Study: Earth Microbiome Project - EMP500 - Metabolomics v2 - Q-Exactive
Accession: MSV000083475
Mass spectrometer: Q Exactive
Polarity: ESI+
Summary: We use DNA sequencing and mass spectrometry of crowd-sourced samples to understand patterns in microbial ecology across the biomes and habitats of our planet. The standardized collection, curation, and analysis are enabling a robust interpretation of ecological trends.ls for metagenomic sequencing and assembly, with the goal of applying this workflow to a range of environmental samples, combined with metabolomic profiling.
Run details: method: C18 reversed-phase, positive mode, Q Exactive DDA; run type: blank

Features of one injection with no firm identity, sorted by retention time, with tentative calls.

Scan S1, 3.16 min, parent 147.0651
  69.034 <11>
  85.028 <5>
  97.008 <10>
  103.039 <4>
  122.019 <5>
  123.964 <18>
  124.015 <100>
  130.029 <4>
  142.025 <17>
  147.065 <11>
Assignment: Composition C6H11O4+; not identified further. Much of the strong signal is not assigned to this ion.

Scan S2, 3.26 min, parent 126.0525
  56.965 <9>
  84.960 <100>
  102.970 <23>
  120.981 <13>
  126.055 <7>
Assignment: Reads as inorganic or metal-containing ion. (p = 0.80)

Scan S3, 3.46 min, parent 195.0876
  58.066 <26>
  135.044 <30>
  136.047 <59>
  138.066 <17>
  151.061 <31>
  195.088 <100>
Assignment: Tentative composition C8H11N4O2+.
